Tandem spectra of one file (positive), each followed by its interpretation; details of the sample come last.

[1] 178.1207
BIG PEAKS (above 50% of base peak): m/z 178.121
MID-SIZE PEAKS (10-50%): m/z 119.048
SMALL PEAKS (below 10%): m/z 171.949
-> Neutral losses: C3H9N to 119.048. The ion is C11H16NO+. A better scan would help confirm this. Estimated probability 0.93. Eluted at 11.0 min.

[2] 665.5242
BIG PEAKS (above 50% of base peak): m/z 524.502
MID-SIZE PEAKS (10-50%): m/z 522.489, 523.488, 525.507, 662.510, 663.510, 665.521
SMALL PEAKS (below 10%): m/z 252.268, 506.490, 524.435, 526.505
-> Neutral losses: C2H8NO4P to 524.502. Assigned ions: 524.502 C33H66NO3+, 522.489 C33H64NO3+. A weak lead: PE-Cer 33:0;O3, C35H73N2O7P, [M+H]+. Estimated probability 0.64. Eluted at 11.0 min.

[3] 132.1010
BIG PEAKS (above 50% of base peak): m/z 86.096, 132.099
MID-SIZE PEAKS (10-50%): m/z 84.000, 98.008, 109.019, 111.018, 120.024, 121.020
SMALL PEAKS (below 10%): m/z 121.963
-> Neutral losses: CH2O2 to 86.096. By mass alone: 86.096 C5H12N+. Often a marker: 86.096 (leucine or isoleucine immonium); isomers are possible. Ranked ion formulas (unconfirmed): C6H14NO2+ 0.10. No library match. Eluted at 11.0 min.

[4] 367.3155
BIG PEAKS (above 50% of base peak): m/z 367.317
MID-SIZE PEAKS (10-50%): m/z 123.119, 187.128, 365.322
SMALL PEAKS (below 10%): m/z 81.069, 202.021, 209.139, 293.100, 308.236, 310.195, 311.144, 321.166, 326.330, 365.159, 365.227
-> Ion formula probably C21H44NaO3+. A better scan would help confirm this. Eluted at 11.2 min.

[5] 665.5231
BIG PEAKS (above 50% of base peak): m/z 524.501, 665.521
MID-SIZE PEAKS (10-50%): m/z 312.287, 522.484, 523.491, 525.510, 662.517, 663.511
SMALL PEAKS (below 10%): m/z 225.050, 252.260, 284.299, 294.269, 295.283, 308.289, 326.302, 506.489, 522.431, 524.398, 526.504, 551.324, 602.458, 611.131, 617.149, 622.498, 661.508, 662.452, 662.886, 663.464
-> Neutral losses: C2H8NO4P to 524.501. Fragments: 524.501 C33H66NO3+, 312.287 C19H38NO2+. A weak lead: PE-Cer 33:0;O3, C35H73N2O7P, [M+H]+. Estimated probability 0.62. Eluted at 11.0 min.

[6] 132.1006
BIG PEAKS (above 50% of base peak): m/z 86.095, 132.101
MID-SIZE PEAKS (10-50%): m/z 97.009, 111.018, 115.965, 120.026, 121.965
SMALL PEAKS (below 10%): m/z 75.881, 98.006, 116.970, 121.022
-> Neutral losses: CH2O2 to 86.095. Tentatively Leucine, CC(C)CC(N)C(=O)O or a related isomer (C6H13NO2, [M+H]+). Eluted at 11.0 min.

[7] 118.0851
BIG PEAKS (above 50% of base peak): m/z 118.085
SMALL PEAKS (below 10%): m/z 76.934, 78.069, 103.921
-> Ion formula probably C5H12NO2+. A better scan would help confirm this. Eluted at 11.0 min.

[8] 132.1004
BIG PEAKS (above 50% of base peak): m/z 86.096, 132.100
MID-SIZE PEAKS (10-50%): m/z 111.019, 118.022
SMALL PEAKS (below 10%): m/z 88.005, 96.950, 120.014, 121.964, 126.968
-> Neutral losses: CH2O2 to 86.096. The ion is C6H14NO2+. A better scan would help confirm this. Eluted at 11.0 min.

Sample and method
Source: Mus musculus
MS platform: maXis
Study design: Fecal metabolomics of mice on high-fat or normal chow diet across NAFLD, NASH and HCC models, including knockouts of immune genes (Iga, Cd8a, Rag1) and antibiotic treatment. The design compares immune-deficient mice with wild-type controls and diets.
Sample: method: reverse phase C18, ESI positive, maXis Impact HD; genotype: wild type; time: 11 months; extract: ethanol-water (9:1); treatment: normal chow diet; material: feces; antibiotics: none; strain: C57Bl/6; health: NASH,lean, adenomas
Study: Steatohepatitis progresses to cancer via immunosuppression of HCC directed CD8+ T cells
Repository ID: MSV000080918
